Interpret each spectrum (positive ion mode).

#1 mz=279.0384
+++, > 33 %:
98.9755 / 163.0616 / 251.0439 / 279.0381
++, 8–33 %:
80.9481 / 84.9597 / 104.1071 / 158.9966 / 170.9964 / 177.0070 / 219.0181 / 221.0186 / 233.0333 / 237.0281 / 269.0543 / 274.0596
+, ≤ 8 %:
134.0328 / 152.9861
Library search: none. No formula scored well. Neutral losses: CO to 251.0439, CH2O2 to 233.0333, C2H4O2 to 219.0181, C6H12O6 to 98.9755. RT = 20 s

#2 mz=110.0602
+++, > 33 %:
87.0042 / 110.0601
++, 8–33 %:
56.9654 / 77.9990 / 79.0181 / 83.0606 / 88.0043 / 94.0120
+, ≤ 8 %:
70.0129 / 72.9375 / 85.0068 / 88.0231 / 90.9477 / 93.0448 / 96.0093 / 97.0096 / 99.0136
Ion formula probably C6H8NO+. This spectrum alone may not be enough to confirm it. Some main peaks are unassigned, so the spectrum may be mixed. RT = 22 s

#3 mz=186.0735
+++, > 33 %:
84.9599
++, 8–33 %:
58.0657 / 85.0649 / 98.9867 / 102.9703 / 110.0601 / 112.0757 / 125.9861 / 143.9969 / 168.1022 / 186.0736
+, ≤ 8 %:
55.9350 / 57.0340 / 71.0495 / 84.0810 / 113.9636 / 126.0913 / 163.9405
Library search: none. No formula scored well. Low-mass fragments fit 85.0649 C5H9O+, 84.0810 C5H10N+, 71.0495 C4H7O+, 58.0657 C3H8N+, 57.0340 C3H5O+. RT = 29 s

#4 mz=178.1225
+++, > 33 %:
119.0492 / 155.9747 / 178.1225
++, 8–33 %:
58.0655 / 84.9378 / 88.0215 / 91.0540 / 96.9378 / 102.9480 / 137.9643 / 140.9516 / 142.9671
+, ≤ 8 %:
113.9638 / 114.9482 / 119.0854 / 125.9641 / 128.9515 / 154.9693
The ion is C11H16NO+. RT = 185 s

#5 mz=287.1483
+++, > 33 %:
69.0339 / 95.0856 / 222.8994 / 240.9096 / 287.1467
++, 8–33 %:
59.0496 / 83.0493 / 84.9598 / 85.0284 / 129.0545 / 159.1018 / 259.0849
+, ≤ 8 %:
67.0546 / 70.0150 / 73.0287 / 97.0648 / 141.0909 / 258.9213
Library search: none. No formula scored well. Low-mass fragments fit 159.1018 C8H15O3+, 97.0648 C6H9O+, 95.0856 C7H11+, 85.0284 C4H5O2+, 83.0493 C5H7O+, 73.0287 C3H5O2+, 69.0339 C4H5O+, 67.0546 C5H7+, 59.0496 C3H7O+. RT = 201 s

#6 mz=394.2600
+++, > 33 %:
376.2483 [C22H34NO4+] / 394.2586 [precursor]
++, 8–33 %:
273.1029 / 291.1115 / 326.2150 / 377.2511
+, ≤ 8 %:
106.9987 / 113.9034 / 162.8405 / 315.3521 / 358.2372 [C22H32NO3+]
C22H36NO5+; most likely C22H35NO5 as [M+H]+. No structure assigned. A better scan would help confirm this. RT = 249 s

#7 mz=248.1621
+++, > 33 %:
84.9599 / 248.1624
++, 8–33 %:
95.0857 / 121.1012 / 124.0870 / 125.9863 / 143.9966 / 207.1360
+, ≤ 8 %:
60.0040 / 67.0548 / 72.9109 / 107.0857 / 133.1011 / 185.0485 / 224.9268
Ion formula probably C13H23NNaO2+. Another ion of the same compound would help confirm this. RT = 267 s

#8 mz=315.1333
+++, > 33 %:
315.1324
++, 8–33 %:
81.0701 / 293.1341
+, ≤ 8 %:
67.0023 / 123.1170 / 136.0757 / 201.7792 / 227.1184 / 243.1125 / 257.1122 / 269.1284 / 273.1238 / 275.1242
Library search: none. No formula scored well. Neutral losses: C2H2O to 273.1238, CH2O2 to 269.1284. Low-mass fragments fit 136.0757 C8H10NO+, 123.1170 C9H15+, 81.0701 C6H9+. Commonly read as 136.0757 (tyrosine immonium), though other structures fit. RT = 273 s

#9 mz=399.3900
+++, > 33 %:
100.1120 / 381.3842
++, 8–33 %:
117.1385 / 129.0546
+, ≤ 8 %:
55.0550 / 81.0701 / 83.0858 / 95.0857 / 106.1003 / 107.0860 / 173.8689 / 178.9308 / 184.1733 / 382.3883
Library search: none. No formula scored well. Low-mass fragments fit 129.0546 C6H9O3+, 117.1385 C6H17N2+, 107.0860 C8H11+, 100.1120 C6H14N+, 95.0857 C7H11+, 83.0858 C6H11+, 81.0701 C6H9+. RT = 330 s

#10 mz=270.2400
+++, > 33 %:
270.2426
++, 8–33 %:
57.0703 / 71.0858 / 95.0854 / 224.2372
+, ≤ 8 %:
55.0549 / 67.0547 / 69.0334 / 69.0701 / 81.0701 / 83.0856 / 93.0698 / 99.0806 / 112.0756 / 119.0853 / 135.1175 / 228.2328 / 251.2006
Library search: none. No formula scored well. Low-mass fragments fit 69.0701 C5H9+, 69.0334 C4H5O+, 67.0547 C5H7+, 57.0703 C4H9+, 55.0549 C4H7+. RT = 368 s

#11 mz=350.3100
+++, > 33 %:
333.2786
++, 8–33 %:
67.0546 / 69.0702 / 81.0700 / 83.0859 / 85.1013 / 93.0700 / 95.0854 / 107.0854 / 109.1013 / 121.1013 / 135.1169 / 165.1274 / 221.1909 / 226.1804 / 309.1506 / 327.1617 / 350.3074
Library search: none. No formula scored well. Low-mass fragments fit 135.1169 C10H15+, 121.1013 C9H13+, 109.1013 C8H13+, 107.0854 C8H11+, 95.0854 C7H11+, 93.0700 C7H9+, 85.1013 C6H13+, 83.0859 C6H11+, 81.0700 C6H9+, 69.0702 C5H9+, 67.0546 C5H7+. RT = 372 s

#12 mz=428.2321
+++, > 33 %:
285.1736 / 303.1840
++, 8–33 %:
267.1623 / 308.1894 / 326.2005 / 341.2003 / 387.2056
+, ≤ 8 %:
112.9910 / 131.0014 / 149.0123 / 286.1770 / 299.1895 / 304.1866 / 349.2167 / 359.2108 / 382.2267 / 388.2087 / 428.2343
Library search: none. No formula scored well. RT = 422 s

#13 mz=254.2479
+++, > 33 %:
57.0704 [C4H9+] / 69.0703 [C5H9+] / 83.0857 [C6H11+] / 97.1013 [C7H13+] / 219.2110 [C16H27+] / 254.2479 [precursor]
++, 8–33 %:
55.0548 [C4H7+] / 71.0859 [C5H11+] / 81.0701 [C6H9+] / 95.0856 [C7H11+] / 100.0757 [C5H10NO+] / 109.1012 [C8H13+] / 111.1169 [C8H15+] / 114.0914 [C6H12NO+] / 121.1013 [C9H13+] / 135.1168 [C10H15+] / 149.1327 / 237.2214 [C16H29O+]
C16H32NO+; most likely C16H31NO as [M+H]+. No structure assigned. RT = 423 s

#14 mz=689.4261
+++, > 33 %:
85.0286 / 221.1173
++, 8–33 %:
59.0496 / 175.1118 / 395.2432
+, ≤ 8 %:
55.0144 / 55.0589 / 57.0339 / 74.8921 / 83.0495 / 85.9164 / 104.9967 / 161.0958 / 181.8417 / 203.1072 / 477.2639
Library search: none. Candidate ion formulas, none certain: C39H61O10+ (78% of fragment height). If right, neutral C39H60O10, [M+H]+. Assuming C39H61O10+: peaks explained: 395.2432 C22H35O6+, 221.1173 C13H17O3+, 203.1072 C13H15O2+, 175.1118 C12H15O+, 161.0958 C11H13O+, 85.0286 C4H5O2+, 83.0495 C5H7O+, 59.0496 C3H7O+, 57.0339 C3H5O+. RT = 455 s

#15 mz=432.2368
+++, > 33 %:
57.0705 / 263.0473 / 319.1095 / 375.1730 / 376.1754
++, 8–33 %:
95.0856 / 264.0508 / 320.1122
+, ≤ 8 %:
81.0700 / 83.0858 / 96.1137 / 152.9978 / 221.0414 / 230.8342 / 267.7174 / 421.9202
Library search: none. No formula scored well. Low-mass fragments fit 95.0856 C7H11+, 83.0858 C6H11+, 81.0700 C6H9+, 57.0705 C4H9+. RT = 465 s

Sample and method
Sample origin: Mus musculus
Mass spectrometer: Q Exactive
Strain: C57BL/6N
Extract: methanol-water (4:1)
Material: serum
Method: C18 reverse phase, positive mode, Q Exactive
Treatment: sleep deprivation
Title: ONR Primary - plasma
Accession: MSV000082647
